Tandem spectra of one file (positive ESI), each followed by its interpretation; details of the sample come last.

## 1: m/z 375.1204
375.122 (10, C21H20NaO5+ (precursor)), 343.082 (6), 293.173 (4), 292.169 (27), 264.140 (3), 243.027 (7, C11H8NaO5+), 242.016 (19), 238.124 (7), 226.015 (6), 225.015 (49, C11H6NaO4+), 224.008 (100), 193.050 (6, C10H9O4+), 158.098 (4), 151.114 (6), 149.131 (3), 149.061 (10, C9H9O2+), 133.103 (4), 123.117 (5, C9H15+), 109.102 (8, C8H13+), 109.065 (7, C7H9O+), 107.088 (4), 105.070 (4)
Interpretation: Likely formula C21H20O5 ([M+Na]+, ion C21H20NaO5+). It comes off at 6.5 min.
Ranked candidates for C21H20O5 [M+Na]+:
- 0.26 Lansiumarin A, C=C(C)C(=O)CCC(C)=CCOc1c2occc2cc2ccc(=O)oc12
- 0.07 CC(C)=CCC(=O)C(C)=CCOc1c2occc2cc2ccc(=O)oc12 (in silico)
- 0.03 C=C(C)C1OC1CC(C)=CCOc1c2ccoc2cc2oc(=O)ccc12
- 0.03 CC(C)=CC(=O)CC(C)=CCOc1c2occc2cc2ccc(=O)oc12 (in silico)
- 0.61 other

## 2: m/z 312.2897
295.285 (21), 294.279 (100, C19H36NO+ loss of H2O), 294.217 (10), 293.212 (47), 277.273 (8), 276.269 (22, C19H34N+ loss of 2 H2O), 275.199 (11), 264.269 (47, C18H34N+ loss of CH4O2), 189.056 (10), 173.116 (12), 155.108 (10), 151.111 (8, C10H15O+), 149.131 (14), 147.119 (12), 135.117 (16, C10H15+), 133.101 (30, C10H13+), 123.117 (9, C9H15+), 122.100 (7), 121.101 (10, C9H13+), 121.064 (27), 119.085 (30, C9H11+), 109.101 (40, C8H13+), 109.063 (8), 108.079 (7), 107.084 (15), 105.070 (22, C8H9+), 105.034 (37), 97.101 (17, C7H13+), 95.086 (33, C7H11+), 94.064 (8), 93.070 (15, C7H9+), 91.056 (8), 83.086 (10, C6H11+), 82.065 (9, C5H8N+), 81.069 (12, C6H9+), 79.055 (14, C6H7+)
Interpretation: Tentatively the lipid SPB 19:2;O2 (C19H37NO2, [M+H]+). It comes off at 6.6 min.

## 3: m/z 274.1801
274.181 (24, C17H24NO2+ (precursor)), 232.132 (2), 204.037 (2), 192.102 (4), 179.090 (2), 178.087 (31, C10H12NO2+ loss of C7H12), 165.075 (8), 164.071 (100, C9H10NO2+), 153.016 (2), 151.058 (3), 150.055 (25, C8H8NO2+), 147.115 (2), 147.045 (2), 146.059 (9, C9H8NO+), 145.100 (2), 137.059 (22, C8H9O2+), 136.075 (2), 135.116 (2), 134.097 (2), 133.101 (2), 132.082 (2), 131.085 (2), 121.102 (2), 120.082 (5), 119.088 (2), 119.070 (2), 118.065 (3), 109.101 (2), 109.065 (3), 107.086 (2), 106.065 (2), 105.070 (2), 95.085 (2), 93.070 (4), 91.056 (3), 79.054 (2)
Interpretation: Likely formula C17H23NO2 ([M+H]+, ion C17H24NO2+). It comes off at 6.7 min.
Ranked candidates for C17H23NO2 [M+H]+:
- 0.43 4-[[(2E)-3,7-dimethylocta-2,6-dienyl]amino]benzoic acid, CC(C)=CCCC(C)=CCNc1ccc(C(=O)O)cc1
- 0.10 7-Hydroxylbenzastatin J, CC(C)=CCCC(C)=CCc1cc(C(=O)O)ccc1N
- 0.04 CCCCCC=CC=CCNc1ccc(C(=O)O)cc1 (in silico)
- 0.43 other

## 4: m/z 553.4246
553.425 (100, C36H57O4+ (precursor)), 535.415 (14, C36H55O3+ loss of H2O), 517.402 (9), 483.346 (7, C31H47O4+ loss of C5H10), 447.327 (7), 383.295 (6, C26H39O2+), 369.279 (9, C25H37O2+), 355.264 (6, C24H35O2+), 341.248 (10, C23H33O2+), 331.262 (5), 327.231 (6, C22H31O2+), 315.231 (6, C21H31O2+), 313.215 (6), 303.232 (6, C20H31O2+), 301.216 (5, C20H29O2+), 277.215 (6, C18H29O2+), 227.179 (7, C17H23+), 213.163 (5, C16H21+), 199.149 (8, C15H19+), 197.132 (6, C15H17+), 187.148 (6, C14H19+), 185.132 (10, C14H17+), 173.132 (7, C13H17+), 171.117 (10, C13H15+), 159.117 (11, C12H15+), 157.101 (7, C12H13+), 149.132 (6, C11H17+), 147.117 (8, C11H15+), 145.101 (11, C11H13+), 143.085 (6, C11H11+), 135.116 (6, C10H15+), 133.101 (9, C10H13+), 131.085 (7, C10H11+), 121.101 (6, C9H13+), 119.086 (7, C9H11+), 109.101 (6, C8H13+)
Interpretation: Tentative composition C36H57O4+. It comes off at 6.7 min.

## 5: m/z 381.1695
379.182 (2), 370.166 (1), 369.164 (5), 351.153 (3), 333.138 (2), 325.111 (3), 310.080 (2), 295.062 (3), 261.068 (3), 260.064 (12), 259.061 (100, C14H11O5+), 246.992 (2), 245.040 (6), 244.036 (52, C13H8O5+•), 230.012 (1), 229.013 (8), 216.042 (2), 210.969 (1), 201.020 (4), 187.146 (1), 154.942 (2), 137.061 (4, C8H9O2+)
Interpretation: Tentative composition C23H25O5+. It comes off at 6.9 min.

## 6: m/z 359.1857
278.184 (9), 277.181 (33, C17H25O3+ loss of C4H2O2), 249.186 (12), 231.174 (12, C16H23O+), 217.046 (6), 213.161 (8), 205.050 (44, C11H9O4+), 203.180 (9, C15H23+), 189.054 (8, C11H9O3+), 179.107 (5, C11H15O2+), 177.058 (11), 175.041 (14), 164.039 (5), 163.039 (61, C9H7O3+), 161.093 (8), 151.072 (7), 149.133 (5, C11H17+), 149.096 (8, C10H13O+), 147.079 (4), 145.102 (5, C11H13+), 138.137 (4), 138.066 (16), 137.131 (30), 137.059 (100, C8H9O2+), 135.118 (12, C10H15+), 133.104 (7), 111.041 (11), 109.100 (8, C8H13+), 96.088 (6), 95.086 (34, C7H11+), 83.084 (5), 81.070 (79, C6H9+), 79.054 (6, C6H7+)
Interpretation: Likely formula C21H26O5 ([M+H]+, ion C21H27O5+). It comes off at 7.0 min.

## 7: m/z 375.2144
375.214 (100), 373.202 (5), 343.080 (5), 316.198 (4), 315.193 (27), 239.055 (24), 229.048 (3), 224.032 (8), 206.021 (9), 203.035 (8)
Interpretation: Tentative composition C20H32NaO5+. It comes off at 7.0 min.

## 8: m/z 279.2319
279.233 (8, C18H31O2+ (precursor)), 195.141 (4), 189.056 (11), 187.143 (5), 173.133 (23), 163.148 (4, C12H19+), 163.113 (5, C11H15O+), 159.119 (5), 149.134 (10), 149.097 (11, C10H13O+), 147.119 (8), 145.100 (11, C11H13+), 137.132 (14, C10H17+), 135.117 (24, C10H15+), 135.082 (6), 133.101 (16, C10H13+), 131.086 (31, C10H11+), 123.117 (22, C9H15+), 121.102 (20, C9H13+), 119.086 (12, C9H11+), 117.072 (9), 110.103 (4), 109.101 (39, C8H13+), 109.068 (5), 107.086 (21, C8H11+), 105.071 (7, C8H9+), 105.044 (5), 96.089 (9), 95.086 (100, C7H11+), 95.052 (4), 93.070 (19, C7H9+), 91.053 (8, C7H7+), 82.072 (4), 81.070 (80, C6H9+), 79.054 (14, C6H7+), 67.055 (22)
Interpretation: Likely the lipid FA 18:3 (C18H30O2, [M+H]+). It comes off at 7.1 min.

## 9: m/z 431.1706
429.295 (6), 429.259 (7), 339.225 (9), 335.194 (5), 325.218 (4), 282.068 (4), 281.067 (16), 264.059 (8), 263.055 (50, C13H11O6+), 259.064 (5), 248.032 (7), 237.068 (5), 236.064 (16), 235.060 (100, C12H11O5+), 235.018 (4), 233.043 (4), 231.025 (9), 221.041 (4), 220.037 (30, C11H8O5+•), 205.050 (16, C11H9O4+), 203.104 (4), 203.030 (4), 193.045 (5), 192.040 (13), 177.055 (9, C10H9O3+), 175.040 (8), 174.029 (6), 152.116 (4), 151.117 (7), 147.039 (5), 144.082 (4), 133.104 (4), 123.114 (10)
Interpretation: Tentative composition C23H27O8+. It comes off at 7.1 min.

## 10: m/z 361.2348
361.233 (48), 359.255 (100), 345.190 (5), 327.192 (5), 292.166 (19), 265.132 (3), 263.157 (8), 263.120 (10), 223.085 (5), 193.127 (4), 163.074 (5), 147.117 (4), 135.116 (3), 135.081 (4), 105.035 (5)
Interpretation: Tentative composition C20H34NaO4+. A better scan would help confirm this. Much of the strong signal is not assigned to this ion. It comes off at 7.2 min.

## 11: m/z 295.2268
277.215 (27), 259.207 (8), 249.220 (19), 231.210 (8, C17H27+ loss of CH2O2 + H2O), 179.143 (21, C12H19O+), 175.148 (7, C13H19+), 171.117 (8), 165.128 (51, C11H17O+), 161.133 (15, C12H17+), 157.103 (8), 153.127 (11, C10H17O+), 152.117 (10), 151.112 (100, C10H15O+), 149.134 (10), 147.119 (18), 135.117 (11, C10H15+), 135.082 (7), 133.101 (30, C10H13+), 131.087 (11), 123.116 (8, C9H15+), 121.102 (12, C9H13+), 119.084 (17), 109.102 (15, C8H13+), 109.065 (17, C7H9O+), 107.086 (25, C8H11+), 105.069 (30, C8H9+), 105.046 (7), 97.065 (8, C6H9O+), 95.086 (14, C7H11+), 95.049 (37, C6H7O+), 93.071 (29, C7H9+), 91.054 (17, C7H7+), 83.050 (8), 81.070 (31, C6H9+), 81.033 (46, C5H5O+), 79.054 (19, C6H7+)
Interpretation: Likely the lipid FA 18:3;O (C18H30O3, [M+H]+). It comes off at 7.3 min.

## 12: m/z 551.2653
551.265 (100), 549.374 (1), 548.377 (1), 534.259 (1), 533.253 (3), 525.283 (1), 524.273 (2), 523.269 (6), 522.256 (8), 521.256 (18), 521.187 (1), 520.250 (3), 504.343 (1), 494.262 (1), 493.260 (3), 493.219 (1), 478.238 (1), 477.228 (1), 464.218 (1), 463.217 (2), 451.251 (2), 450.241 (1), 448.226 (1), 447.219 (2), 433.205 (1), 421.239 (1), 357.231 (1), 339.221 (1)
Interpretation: Neutral losses: CO to 523.269, CH2O to 521.256. It comes off at 7.4 min.

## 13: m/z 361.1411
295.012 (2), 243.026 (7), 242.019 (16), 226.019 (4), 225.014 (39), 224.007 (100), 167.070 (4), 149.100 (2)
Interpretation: Composition C21H22NaO4+; not identified further. Another ion of the same compound would help confirm this. It comes off at 7.7 min.

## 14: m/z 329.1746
329.175 (80, C20H25O4+ (precursor)), 273.113 (20, C16H17O4+ loss of C4H8), 271.095 (4), 262.113 (4), 261.112 (19, C15H17O4+ loss of C5H8), 259.098 (6), 247.096 (28, C14H15O4+ loss of C6H10), 246.085 (10), 245.081 (100, C14H13O4+ loss of C6H12), 233.082 (4), 231.065 (20, C13H11O4+ loss of C7H14), 230.055 (8), 229.084 (7), 228.071 (3), 220.070 (8), 219.065 (74, C12H11O4+), 217.084 (3), 217.049 (16, C12H9O4+), 206.053 (8), 205.050 (69, C11H9O4+), 203.073 (4), 203.035 (4), 201.057 (4), 193.050 (10, C10H9O4+), 191.023 (3), 175.040 (4, C10H7O3+), 149.066 (4), 147.041 (4), 119.051 (3)
Interpretation: Likely formula C20H24O4 ([M+H]+, ion C20H25O4+). Likely class: Prenol lipids. It comes off at 7.8 min.

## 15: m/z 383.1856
285.117 (2), 259.061 (8, C14H11O5+), 255.050 (3), 248.063 (14), 247.060 (100, C13H11O5+), 244.041 (2), 233.039 (4), 232.037 (32, C12H8O5+•), 231.066 (5, C13H11O4+), 222.047 (4), 221.045 (13, C11H9O5+), 218.017 (4), 217.015 (25), 208.070 (7), 207.065 (29, C11H11O4+), 206.055 (5), 206.020 (3), 192.043 (5), 189.129 (3), 177.054 (5, C10H9O3+), 177.020 (3), 163.038 (3), 162.030 (3), 161.135 (12), 147.119 (9), 147.080 (6, C10H11O+), 147.045 (9, C9H7O2+), 133.104 (3), 121.065 (3), 119.086 (5, C9H11+), 105.070 (5, C8H9+)
Interpretation: Likely formula C23H26O5 ([M+H]+, ion C23H27O5+). It comes off at 7.8 min.

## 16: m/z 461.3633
459.314 (5), 444.353 (4), 443.349 (11), 425.348 (3), 415.312 (3), 357.232 (8), 340.223 (3), 339.221 (10), 293.212 (3), 219.139 (4), 205.122 (20, C13H17O2+), 203.108 (4), 201.133 (3), 191.106 (10, C12H15O2+), 179.105 (3), 177.091 (18, C11H13O2+), 175.114 (3), 166.095 (14), 165.091 (100, C10H13O2+), 163.111 (13, C11H15O+), 161.135 (4), 151.073 (3), 149.131 (3), 149.097 (16), 137.094 (9), 135.117 (3), 135.080 (4, C9H11O+), 123.117 (5, C9H15+), 119.082 (4), 109.101 (8, C8H13+), 81.069 (3)
Interpretation: Likely formula C29H48O4 ([M+H]+, ion C29H49O4+). Likely class: Prenol lipids. It comes off at 7.8 min.
Ranked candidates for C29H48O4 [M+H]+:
- 0.47 13'-carboxy-alpha-tocopherol, Cc1c(C)c2c(c(C)c1O)CCC(C)(CCCC(C)CCCC(C)CCCC(C)C(=O)O)O2
- 0.05 Cc1c(O)cc2c(c1C)OC(C)(CCCC(C)C(CCC(C)CCCC(C)C)C(=O)O)CC2
- 0.48 other

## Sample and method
Source given for the study: food metagenome
Acquired on: maXis
This injection: extract: ethanol; method: dilution 1x
Data set: GFOP - Food - Plate16 fruit/veg
Accession: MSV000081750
